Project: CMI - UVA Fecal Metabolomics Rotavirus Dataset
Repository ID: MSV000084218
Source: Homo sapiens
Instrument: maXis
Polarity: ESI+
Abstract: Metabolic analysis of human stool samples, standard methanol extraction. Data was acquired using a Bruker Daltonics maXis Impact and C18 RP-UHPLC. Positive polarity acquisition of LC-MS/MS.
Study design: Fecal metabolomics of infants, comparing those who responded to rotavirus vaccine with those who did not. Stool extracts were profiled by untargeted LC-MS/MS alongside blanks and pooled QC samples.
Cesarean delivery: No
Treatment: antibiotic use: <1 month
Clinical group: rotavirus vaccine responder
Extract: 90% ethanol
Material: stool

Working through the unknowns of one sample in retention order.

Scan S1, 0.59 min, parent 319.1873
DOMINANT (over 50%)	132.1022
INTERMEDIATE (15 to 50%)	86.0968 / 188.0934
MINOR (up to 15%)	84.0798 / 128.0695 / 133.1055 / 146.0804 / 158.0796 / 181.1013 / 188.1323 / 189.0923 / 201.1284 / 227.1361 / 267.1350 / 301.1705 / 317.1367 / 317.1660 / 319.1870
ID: Low-mass fragments fit 132.1022 C6H14NO2+, 86.0968 C5H12N+. Tentative formulas, best first: C14H27N2O6+ 0.13. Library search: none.

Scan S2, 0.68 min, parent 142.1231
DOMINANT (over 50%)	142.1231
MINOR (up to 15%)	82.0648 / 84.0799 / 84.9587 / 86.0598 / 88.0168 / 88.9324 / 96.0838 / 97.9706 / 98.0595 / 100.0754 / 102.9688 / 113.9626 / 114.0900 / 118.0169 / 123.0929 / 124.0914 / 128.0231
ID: The ion is C8H16NO+.

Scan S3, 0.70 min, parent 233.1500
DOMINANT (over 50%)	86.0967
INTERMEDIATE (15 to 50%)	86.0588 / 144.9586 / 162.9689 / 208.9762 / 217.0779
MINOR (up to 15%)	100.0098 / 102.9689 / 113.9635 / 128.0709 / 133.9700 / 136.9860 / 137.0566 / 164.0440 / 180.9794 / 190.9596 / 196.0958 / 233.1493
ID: Best ion formula, uncertain: C10H21N2O4+.

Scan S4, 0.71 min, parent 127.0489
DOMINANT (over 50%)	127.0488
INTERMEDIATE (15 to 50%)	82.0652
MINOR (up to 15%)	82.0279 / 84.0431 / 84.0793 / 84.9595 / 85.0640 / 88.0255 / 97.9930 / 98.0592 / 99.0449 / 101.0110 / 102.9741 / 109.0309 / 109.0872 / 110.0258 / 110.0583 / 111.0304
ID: Mass differences fit HNCO to 84.0431, CH3NO to 82.0279. No formula scored well. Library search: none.

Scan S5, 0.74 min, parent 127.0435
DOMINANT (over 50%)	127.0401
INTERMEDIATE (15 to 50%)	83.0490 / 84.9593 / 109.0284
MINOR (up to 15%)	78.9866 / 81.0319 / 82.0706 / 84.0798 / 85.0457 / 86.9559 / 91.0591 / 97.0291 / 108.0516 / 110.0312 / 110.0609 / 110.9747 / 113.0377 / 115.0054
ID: No formula scored well. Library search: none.

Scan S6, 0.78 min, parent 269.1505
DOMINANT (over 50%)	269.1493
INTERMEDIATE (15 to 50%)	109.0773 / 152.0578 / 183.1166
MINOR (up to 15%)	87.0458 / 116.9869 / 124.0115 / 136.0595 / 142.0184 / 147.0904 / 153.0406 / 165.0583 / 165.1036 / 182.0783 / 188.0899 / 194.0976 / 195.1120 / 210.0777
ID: Best ion formula, uncertain: C13H21N2O4+. Another ion of the same compound would help confirm this.

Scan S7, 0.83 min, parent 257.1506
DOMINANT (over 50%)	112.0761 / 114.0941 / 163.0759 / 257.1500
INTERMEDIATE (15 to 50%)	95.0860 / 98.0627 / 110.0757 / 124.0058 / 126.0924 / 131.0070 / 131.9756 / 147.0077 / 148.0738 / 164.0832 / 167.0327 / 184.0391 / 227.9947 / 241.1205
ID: Best ion formula, uncertain: C12H21N2O4+. This scan alone may not settle the call.

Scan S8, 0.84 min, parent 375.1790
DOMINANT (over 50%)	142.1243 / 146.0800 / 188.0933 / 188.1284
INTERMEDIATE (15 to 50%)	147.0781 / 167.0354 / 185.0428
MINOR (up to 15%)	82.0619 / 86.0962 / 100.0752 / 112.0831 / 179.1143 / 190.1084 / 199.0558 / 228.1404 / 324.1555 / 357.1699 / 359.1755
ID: The ion at 188.0933 would be the monomer if this is a proton-bound dimer. Low-mass fragments fit 86.0962 C5H12N+. No formula scored well. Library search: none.

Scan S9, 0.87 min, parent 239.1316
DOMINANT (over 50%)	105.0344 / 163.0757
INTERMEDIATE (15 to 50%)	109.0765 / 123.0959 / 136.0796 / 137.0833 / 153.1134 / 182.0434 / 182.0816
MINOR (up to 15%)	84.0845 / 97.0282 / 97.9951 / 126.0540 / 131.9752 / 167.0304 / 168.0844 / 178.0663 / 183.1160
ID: Low-mass fragments fit 153.1134 C7H13N4+, 109.0765 C6H9N2+. No formula scored well. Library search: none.

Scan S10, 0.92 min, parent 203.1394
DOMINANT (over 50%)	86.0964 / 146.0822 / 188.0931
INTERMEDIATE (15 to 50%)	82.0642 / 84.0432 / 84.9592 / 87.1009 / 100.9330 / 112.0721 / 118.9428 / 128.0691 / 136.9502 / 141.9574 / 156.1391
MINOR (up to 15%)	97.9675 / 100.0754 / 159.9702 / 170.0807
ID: Best ion formula, uncertain: C9H19N2O3+.

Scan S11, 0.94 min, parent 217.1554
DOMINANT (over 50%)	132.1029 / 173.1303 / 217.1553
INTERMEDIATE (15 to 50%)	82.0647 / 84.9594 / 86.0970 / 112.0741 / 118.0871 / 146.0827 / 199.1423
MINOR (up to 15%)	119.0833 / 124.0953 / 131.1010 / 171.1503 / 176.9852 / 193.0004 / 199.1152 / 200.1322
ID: Best ion formula, uncertain: C10H21N2O3+.

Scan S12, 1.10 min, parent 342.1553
DOMINANT (over 50%)	120.0810 / 166.0878
INTERMEDIATE (15 to 50%)	163.0762 [C10H11O2+]
MINOR (up to 15%)	86.0562 / 103.0519 / 105.0324 / 110.0732 / 114.1034 / 121.0853 / 166.0296 / 167.0958 / 192.1024 / 221.0962 / 227.0567 / 238.9803 / 308.1991 / 310.1468 / 340.1874
ID: Best ion formula, uncertain: C16H24NO7+. The call may need more than this one scan. Estimated probability 0.69.

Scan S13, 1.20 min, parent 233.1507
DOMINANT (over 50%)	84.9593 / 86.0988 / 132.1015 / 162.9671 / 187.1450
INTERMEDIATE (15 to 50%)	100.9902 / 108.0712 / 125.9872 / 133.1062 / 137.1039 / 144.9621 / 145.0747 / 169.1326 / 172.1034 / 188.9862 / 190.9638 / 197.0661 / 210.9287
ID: Best ion formula, uncertain: C10H21N2O4+.

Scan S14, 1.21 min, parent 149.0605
DOMINANT (over 50%)	149.0607 [C9H9O2+ precursor]
INTERMEDIATE (15 to 50%)	105.0333 [C7H5O+]
MINOR (up to 15%)	80.0586 / 81.0390 / 84.9590 / 88.0138 / 88.9528 / 89.9385 / 103.0582 / 104.9107 / 107.0506 / 108.0526 / 113.0374 / 117.0568 / 127.0424 / 131.0008 / 131.0133 / 131.0686
ID: Likely formula C9H8O2 ([M+H]+, ion C9H9O2+). Estimated probability 0.88.
Candidates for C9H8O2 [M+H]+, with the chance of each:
Vinyl benzoate, C=COC(=O)c1ccccc1 0.09
Cinnamic acid, O=C(O)C=Cc1ccccc1 0.08
something else 0.83

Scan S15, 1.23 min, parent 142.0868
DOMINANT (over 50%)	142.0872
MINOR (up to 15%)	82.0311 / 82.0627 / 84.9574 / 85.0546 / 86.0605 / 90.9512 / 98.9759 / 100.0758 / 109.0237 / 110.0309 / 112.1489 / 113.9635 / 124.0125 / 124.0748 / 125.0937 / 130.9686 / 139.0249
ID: The ion is C7H12NO2+.

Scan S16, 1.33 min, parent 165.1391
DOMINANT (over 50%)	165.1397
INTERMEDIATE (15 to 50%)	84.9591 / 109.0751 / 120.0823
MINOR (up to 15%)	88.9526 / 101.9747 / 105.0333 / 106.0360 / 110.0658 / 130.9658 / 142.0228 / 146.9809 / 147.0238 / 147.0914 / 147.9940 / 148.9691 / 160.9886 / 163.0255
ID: Best ion formula, uncertain: C10H17N2+. The call may need more than this one scan.

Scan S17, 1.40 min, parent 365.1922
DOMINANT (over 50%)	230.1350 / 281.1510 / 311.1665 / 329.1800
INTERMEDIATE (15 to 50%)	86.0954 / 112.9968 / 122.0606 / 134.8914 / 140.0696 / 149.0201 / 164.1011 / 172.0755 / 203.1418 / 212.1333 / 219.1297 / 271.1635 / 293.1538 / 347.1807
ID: Best ion formula, uncertain: C15H29N2O8+. This scan alone may not settle the call.

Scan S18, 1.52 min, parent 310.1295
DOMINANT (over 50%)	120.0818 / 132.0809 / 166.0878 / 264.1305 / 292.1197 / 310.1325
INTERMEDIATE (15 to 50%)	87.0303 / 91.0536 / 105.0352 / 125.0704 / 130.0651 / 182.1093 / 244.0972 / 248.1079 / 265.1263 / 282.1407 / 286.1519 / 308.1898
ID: Mass differences fit H2O to 292.1197, C6H12O6 to 130.0651. Tentative formulas, best first: C15H20NO6+ 0.91. The first would be C15H19NO6 as [M+H]+. Under C15H20NO6+: fragments: 292.1197 C15H18NO5+, 244.0972 C14H14NO3+, 132.0809 C9H10N+, 130.0651 C9H8N+, 120.0818 C8H10N+, 91.0536 C7H7+. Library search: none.

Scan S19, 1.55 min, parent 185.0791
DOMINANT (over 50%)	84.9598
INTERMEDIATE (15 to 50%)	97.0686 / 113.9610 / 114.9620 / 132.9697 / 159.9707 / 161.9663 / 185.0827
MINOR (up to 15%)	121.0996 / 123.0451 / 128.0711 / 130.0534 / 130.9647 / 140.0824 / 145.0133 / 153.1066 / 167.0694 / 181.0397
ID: Mass differences fit H2O to 167.0694. Low-mass fragments fit 128.0711 C6H10NO2+. No formula scored well. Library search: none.

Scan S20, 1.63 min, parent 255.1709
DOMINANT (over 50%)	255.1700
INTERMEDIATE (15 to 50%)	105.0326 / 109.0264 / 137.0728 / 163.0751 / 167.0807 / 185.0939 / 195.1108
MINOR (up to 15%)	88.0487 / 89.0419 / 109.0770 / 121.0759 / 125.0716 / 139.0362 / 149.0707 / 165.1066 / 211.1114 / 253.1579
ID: Low-mass fragments fit 125.0716 C6H9N2O+, 121.0759 C7H9N2+, 109.0770 C6H9N2+. No formula scored well. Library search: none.

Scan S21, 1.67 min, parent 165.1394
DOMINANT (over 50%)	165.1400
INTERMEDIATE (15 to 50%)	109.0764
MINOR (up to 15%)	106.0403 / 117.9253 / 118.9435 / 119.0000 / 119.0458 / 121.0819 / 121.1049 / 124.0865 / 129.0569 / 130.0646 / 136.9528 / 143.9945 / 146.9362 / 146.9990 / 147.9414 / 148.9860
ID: Best ion formula, uncertain: C10H17N2+.

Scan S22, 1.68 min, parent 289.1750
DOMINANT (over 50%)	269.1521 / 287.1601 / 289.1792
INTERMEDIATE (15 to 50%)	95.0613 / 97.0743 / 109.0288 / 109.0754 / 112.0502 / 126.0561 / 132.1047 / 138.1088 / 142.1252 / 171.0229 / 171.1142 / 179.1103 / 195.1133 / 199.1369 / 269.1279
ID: Low-mass fragments fit 112.0502 C4H6N3O+, 95.0613 C5H7N2+. No formula scored well. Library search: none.

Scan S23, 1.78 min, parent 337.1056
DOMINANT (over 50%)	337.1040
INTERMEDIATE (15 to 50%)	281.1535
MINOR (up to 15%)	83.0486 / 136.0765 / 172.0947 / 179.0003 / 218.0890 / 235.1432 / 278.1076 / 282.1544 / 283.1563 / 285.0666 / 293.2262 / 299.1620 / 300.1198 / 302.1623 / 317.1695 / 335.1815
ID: The ion is C18H18NaO5+. Another ion of the same compound would help confirm this.

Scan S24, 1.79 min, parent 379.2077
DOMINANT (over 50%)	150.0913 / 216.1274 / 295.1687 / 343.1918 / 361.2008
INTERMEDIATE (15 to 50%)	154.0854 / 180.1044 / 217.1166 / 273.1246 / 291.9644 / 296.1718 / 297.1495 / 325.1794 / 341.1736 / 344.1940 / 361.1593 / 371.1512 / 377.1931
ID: Best ion formula, uncertain: C16H31N2O8+. This scan alone may not settle the call.

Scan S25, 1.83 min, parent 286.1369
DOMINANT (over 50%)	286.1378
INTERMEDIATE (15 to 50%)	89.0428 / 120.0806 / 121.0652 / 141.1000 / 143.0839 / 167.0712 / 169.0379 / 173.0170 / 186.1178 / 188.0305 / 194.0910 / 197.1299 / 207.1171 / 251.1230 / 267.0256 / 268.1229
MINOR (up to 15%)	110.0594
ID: Low-mass fragments fit 120.0806 C8H10N+. No formula scored well. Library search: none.
